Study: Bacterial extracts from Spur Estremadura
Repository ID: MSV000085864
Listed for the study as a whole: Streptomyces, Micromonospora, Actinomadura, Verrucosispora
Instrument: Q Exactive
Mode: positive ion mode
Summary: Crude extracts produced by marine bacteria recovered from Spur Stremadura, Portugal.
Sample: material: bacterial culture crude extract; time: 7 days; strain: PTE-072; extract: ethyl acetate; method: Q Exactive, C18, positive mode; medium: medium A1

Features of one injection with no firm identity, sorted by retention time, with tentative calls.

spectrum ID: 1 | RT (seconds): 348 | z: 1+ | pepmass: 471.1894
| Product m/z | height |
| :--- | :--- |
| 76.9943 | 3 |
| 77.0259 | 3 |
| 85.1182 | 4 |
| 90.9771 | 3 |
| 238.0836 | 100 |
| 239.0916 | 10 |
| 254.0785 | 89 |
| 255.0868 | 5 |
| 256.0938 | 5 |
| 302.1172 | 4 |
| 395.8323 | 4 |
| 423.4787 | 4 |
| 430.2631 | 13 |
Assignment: Formula candidates: C21H32N2O8P+, score 0.38.

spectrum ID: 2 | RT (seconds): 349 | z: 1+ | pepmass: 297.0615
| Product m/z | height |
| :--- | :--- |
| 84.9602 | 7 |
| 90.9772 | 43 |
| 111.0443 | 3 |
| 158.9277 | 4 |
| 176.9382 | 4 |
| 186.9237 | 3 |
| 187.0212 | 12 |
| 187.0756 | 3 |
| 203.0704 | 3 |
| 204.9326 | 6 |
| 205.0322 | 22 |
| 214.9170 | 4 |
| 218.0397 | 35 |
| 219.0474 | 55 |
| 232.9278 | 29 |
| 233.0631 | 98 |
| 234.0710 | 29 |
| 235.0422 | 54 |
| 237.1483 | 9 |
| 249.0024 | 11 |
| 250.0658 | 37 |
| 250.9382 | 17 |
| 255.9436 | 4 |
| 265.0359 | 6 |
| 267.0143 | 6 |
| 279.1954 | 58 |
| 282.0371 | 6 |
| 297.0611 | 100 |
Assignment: Best ion formula, uncertain: C14H17O3S2+.
Peaks: 187.0212: C11H7OS+ | 205.0322: C11H9O2S+ (loss of C3H8OS) | 218.0397: C12H10O2S+• | 219.0474: C12H11O2S+ (loss of C2H6OS) | 233.0631: C13H13O2S+ (loss of CH4OS) | 234.0710: C13H14O2S+• | 235.0422: C12H11O3S+ (loss of C2H6S) | 250.0658: C13H14O3S+• | 265.0359: C13H13O2S2+ (loss of CH4O) | 267.0143: C12H11O3S2+ (loss of C2H6) | 297.0611: precursor

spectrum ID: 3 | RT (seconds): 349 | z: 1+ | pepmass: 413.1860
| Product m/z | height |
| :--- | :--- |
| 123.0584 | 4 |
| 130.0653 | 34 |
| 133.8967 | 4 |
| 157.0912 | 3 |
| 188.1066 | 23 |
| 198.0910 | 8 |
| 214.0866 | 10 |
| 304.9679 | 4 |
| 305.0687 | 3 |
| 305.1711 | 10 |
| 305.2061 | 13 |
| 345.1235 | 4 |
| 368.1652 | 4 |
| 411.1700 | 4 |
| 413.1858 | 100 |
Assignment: Best ion formula, uncertain: C26H25N2O3+.
Peaks: 130.0653: C9H8N+ | 188.1066: C12H14NO+ | 198.0910: C13H12NO+ | 214.0866: C13H12NO2+ | 345.1235: C21H17N2O3+ (loss of C5H8) | 368.1652: C25H22NO2+ (loss of CH3NO) | 413.1858: precursor

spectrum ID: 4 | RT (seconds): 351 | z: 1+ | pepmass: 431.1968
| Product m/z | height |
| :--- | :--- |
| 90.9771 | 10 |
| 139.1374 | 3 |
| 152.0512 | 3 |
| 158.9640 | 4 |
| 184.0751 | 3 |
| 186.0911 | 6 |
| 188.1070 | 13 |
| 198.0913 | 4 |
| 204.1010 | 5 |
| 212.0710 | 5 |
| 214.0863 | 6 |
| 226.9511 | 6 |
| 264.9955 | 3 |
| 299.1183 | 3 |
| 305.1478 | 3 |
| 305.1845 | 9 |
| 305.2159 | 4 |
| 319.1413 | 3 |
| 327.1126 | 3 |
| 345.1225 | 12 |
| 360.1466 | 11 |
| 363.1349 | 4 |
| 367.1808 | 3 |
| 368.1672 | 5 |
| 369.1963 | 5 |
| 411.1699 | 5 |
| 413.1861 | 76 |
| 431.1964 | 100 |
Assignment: Best ion formula, uncertain: C26H27N2O4+.
Peaks: 186.0911: C12H12NO+ | 188.1070: C12H14NO+ | 198.0913: C13H12NO+ | 212.0710: C13H10NO2+ | 214.0863: C13H12NO2+ | 299.1183: C20H15N2O+ | 345.1225: C21H17N2O3+ (loss of C5H10O) | 360.1466: C22H20N2O3+• | 363.1349: C21H19N2O4+ (loss of C5H8) | 367.1808: C25H23N2O+ (loss of CH2O2 + H2O) | 368.1672: C25H22NO2+ (loss of CH5NO2) | 369.1963: C25H25N2O+ (loss of CH2O3) | 413.1861: C26H25N2O3+ (loss of H2O) | 431.1964: precursor

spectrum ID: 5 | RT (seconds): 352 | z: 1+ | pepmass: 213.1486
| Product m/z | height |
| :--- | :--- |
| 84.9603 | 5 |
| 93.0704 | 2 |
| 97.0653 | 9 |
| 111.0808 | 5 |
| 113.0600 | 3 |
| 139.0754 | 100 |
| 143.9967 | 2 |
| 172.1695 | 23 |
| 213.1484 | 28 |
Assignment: C12H21O3+; most likely C12H20O3 as [M+H]+. No structure assigned.
Peaks: 97.0653: C6H9O+ | 111.0808: C7H11O+ | 139.0754: C8H11O2+ (loss of C4H10O) | 213.1484: precursor

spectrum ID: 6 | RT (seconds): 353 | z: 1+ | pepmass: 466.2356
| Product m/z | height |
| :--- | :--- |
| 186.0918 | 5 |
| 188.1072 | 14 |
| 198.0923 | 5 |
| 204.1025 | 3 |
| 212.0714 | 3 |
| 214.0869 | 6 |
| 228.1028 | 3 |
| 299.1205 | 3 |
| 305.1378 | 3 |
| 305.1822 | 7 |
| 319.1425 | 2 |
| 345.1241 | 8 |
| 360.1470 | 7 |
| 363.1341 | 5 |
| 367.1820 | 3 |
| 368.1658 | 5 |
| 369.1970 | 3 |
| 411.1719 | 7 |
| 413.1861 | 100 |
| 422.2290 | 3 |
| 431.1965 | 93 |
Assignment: Best ion formula, uncertain: C26H32N3O5+.
Peaks: 186.0918: C12H12NO+ | 188.1072: C12H14NO+ | 198.0923: C13H12NO+ | 214.0869: C13H12NO2+ | 363.1341: C21H19N2O4+ | 368.1658: C25H22NO2+ (loss of CH10N2O3) | 413.1861: C26H25N2O3+ (loss of 2 H2O + NH3) | 431.1965: C26H27N2O4+ (loss of H2O + NH3)

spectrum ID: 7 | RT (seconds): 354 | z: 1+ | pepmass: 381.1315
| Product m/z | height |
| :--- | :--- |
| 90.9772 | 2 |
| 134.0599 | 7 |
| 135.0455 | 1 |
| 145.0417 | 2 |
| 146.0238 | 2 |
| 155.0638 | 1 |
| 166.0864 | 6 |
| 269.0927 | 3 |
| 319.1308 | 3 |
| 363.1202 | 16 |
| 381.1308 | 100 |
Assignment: Best ion formula, uncertain: C20H22NaO6+. A better scan would help confirm this.

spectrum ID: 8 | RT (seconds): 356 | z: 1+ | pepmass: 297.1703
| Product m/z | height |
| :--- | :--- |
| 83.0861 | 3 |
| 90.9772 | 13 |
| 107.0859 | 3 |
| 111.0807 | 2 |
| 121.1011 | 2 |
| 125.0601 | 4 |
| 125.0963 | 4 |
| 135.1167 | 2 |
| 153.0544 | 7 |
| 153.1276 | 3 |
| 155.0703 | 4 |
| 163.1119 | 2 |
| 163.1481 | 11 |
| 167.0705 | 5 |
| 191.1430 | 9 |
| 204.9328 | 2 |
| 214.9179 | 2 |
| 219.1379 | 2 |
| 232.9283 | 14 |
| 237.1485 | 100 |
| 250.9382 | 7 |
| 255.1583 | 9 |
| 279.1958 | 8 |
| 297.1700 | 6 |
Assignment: C16H25O5+; most likely C16H24O5 as [M+H]+. No structure assigned.
Peaks: 125.0601: C7H9O2+ | 125.0963: C8H13O+ | 153.0544: C8H9O3+ | 163.1481: C12H19+ | 167.0705: C9H11O3+ | 191.1430: C13H19O+ | 237.1485: C14H21O3+ (loss of C2H4O2) | 297.1700: precursor

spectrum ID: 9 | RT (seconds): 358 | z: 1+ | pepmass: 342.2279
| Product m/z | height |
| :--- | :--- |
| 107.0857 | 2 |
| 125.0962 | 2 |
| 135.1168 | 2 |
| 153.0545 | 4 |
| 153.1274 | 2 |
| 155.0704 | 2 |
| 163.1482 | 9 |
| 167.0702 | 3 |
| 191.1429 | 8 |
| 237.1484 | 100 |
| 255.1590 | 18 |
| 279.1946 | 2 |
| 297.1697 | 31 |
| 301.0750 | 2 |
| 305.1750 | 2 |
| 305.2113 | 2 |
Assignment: Best ion formula, uncertain: C18H32NO5+.
Peaks: 163.1482: C12H19+ | 191.1429: C13H19O+ | 237.1484: C14H21O3+ | 255.1590: C14H23O4+ (loss of C4H9NO) | 297.1697: C16H25O5+ (loss of C2H7N)

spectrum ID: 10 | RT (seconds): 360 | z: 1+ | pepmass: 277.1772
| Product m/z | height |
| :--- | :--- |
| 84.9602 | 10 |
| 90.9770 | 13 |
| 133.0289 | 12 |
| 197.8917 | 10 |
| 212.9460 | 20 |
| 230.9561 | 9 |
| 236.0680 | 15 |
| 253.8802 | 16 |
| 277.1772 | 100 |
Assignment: Best ion formula, uncertain: C15H26NaO3+. A better scan would help confirm this.

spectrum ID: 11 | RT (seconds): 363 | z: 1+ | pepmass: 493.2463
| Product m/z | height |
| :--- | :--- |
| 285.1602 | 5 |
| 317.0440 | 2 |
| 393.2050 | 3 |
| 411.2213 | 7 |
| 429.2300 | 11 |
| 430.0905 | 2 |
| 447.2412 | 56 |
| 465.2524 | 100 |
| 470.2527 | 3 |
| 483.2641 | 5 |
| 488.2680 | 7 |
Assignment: Neutral losses: CO to 465.2524, CH2O2 to 447.2412, CH2O2 + H2O to 429.2300. Formula candidates: C25H38N2O6P+, score 0.18.

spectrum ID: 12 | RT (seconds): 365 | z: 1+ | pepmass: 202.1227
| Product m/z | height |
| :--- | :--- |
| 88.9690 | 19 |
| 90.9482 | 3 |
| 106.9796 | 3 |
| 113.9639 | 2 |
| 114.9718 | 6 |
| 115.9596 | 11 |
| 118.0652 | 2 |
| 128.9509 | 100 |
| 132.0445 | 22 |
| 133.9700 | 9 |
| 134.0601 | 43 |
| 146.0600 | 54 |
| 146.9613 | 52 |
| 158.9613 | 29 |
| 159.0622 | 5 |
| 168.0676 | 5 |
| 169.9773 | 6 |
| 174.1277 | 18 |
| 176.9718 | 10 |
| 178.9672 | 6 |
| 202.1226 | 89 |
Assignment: Best ion formula, uncertain: C13H16NO+.

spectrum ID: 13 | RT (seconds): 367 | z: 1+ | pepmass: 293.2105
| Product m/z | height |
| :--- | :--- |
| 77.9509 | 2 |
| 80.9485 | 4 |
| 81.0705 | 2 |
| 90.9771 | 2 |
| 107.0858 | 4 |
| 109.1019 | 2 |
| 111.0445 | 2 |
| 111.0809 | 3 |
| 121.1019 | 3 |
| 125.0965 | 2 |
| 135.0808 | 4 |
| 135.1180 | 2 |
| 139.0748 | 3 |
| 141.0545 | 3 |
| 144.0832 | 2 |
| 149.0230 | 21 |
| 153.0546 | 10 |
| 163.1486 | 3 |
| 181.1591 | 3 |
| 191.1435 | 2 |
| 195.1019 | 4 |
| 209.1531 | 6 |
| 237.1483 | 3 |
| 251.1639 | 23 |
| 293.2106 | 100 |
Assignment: Best ion formula, uncertain: C18H29O3+.
Peaks: 81.0705: C6H9+ | 107.0858: C8H11+ | 109.1019: C8H13+ | 111.0445: C6H7O2+ | 111.0809: C7H11O+ | 121.1019: C9H13+ | 125.0965: C8H13O+ | 135.0808: C9H11O+ | 135.1180: C10H15+ | 139.0748: C8H11O2+ | 141.0545: C7H9O3+ | 153.0546: C8H9O3+ | 163.1486: C12H19+ | 181.1591: C12H21O+ | 191.1435: C13H19O+ | 195.1019: C11H15O3+ (loss of C7H14) | 209.1531: C13H21O2+ (loss of C5H8O) | 237.1483: C14H21O3+ (loss of C4H8) | 251.1639: C15H23O3+ (loss of C3H6) | 293.2106: precursor

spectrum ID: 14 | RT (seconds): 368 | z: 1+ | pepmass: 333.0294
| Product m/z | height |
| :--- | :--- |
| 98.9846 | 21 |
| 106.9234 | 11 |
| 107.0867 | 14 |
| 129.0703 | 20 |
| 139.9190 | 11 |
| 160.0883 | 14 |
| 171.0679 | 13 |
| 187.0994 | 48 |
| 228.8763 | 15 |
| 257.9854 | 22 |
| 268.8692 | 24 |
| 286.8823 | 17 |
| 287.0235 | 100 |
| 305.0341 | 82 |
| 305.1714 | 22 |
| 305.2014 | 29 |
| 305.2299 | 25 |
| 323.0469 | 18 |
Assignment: Neutral losses: CO to 305.0341, CH2O2 to 287.0235. By mass alone: 129.0703 C10H9+.

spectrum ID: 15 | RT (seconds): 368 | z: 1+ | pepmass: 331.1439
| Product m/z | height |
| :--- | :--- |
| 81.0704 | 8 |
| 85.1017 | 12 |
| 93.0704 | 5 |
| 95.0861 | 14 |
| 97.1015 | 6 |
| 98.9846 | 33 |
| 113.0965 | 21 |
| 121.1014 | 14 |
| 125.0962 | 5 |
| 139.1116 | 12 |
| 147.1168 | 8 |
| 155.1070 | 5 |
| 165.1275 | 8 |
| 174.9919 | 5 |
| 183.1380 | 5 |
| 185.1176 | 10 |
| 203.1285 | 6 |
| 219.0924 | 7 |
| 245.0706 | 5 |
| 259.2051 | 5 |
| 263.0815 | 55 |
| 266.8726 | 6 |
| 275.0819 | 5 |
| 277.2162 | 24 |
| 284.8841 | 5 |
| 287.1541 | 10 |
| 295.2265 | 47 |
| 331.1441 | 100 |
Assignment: Composition C21H19N2O2+; not identified further. A better scan would help confirm this.

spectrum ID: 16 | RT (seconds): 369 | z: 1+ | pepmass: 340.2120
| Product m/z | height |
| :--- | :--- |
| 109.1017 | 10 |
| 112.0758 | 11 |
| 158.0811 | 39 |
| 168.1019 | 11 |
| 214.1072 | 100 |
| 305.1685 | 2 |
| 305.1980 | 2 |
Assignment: Best ion formula, uncertain: C18H30NO5+.
Peaks: 109.1017: C8H13+ | 112.0758: C6H10NO+ | 158.0811: C7H12NO3+ | 168.1019: C9H14NO2+ | 214.1072: C10H16NO4+

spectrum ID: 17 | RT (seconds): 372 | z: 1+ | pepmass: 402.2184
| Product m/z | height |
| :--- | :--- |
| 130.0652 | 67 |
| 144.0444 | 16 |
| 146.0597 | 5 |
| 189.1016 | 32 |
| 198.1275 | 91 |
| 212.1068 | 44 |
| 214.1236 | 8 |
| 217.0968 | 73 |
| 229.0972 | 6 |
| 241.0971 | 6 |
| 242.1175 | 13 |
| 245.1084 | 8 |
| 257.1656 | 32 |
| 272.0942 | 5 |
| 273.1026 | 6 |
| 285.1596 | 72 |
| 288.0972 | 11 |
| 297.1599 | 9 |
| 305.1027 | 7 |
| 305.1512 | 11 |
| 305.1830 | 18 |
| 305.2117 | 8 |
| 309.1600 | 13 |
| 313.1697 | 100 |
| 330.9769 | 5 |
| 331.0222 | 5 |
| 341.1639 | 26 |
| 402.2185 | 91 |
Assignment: By mass alone: 130.0652 C9H8N+. Often a marker: 130.0652 (indole methylene); isomers are possible. Formula candidates: C25H28N3O2+, score 0.14.

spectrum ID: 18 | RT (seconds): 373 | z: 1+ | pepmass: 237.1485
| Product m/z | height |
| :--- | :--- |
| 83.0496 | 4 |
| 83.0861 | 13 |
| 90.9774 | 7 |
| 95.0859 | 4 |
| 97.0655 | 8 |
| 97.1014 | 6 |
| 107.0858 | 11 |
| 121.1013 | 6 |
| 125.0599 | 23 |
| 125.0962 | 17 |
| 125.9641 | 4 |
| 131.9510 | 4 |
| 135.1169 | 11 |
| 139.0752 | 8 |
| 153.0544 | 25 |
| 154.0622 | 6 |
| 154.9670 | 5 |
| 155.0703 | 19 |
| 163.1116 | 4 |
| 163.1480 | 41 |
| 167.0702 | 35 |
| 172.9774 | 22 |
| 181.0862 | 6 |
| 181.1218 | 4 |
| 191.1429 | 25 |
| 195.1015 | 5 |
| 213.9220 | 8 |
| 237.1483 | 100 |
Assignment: C14H21O3+; most likely C14H20O3 as [M+H]+. No structure assigned.
Peaks: 83.0496: C5H7O+ | 83.0861: C6H11+ | 95.0859: C7H11+ | 97.0655: C6H9O+ | 97.1014: C7H13+ | 107.0858: C8H11+ | 121.1013: C9H13+ | 125.0599: C7H9O2+ | 125.0962: C8H13O+ | 135.1169: C10H15+ | 139.0752: C8H11O2+ (loss of C6H10O) | 153.0544: C8H9O3+ (loss of C6H12) | 154.0622: C8H10O3+• | 155.0703: C8H11O3+ (loss of C6H10) | 163.1116: C11H15O+ (loss of C3H6O2) | 163.1480: C12H19+ (loss of C2H2O3) | 167.0702: C9H11O3+ (loss of C5H10) | 181.0862: C10H13O3+ (loss of C4H8) | 181.1218: C11H17O2+ (loss of C3H4O) | 191.1429: C13H19O+ (loss of CH2O2) | 195.1015: C11H15O3+ (loss of C3H6) | 237.1483: precursor

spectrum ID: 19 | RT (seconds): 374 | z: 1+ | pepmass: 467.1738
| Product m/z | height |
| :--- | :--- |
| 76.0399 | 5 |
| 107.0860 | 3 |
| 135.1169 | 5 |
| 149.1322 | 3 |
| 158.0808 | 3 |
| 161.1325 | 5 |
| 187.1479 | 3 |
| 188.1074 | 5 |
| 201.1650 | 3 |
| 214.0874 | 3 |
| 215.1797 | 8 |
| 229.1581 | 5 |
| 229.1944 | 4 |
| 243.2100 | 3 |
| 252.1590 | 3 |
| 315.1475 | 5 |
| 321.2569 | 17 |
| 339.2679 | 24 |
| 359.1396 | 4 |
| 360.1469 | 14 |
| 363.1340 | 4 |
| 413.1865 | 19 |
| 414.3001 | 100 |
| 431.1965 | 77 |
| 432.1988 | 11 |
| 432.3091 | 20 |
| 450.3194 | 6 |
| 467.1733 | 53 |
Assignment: Neutral losses: HCl to 431.1965. By mass alone: 135.1169 C10H15+, 76.0399 C2H6NO2+.
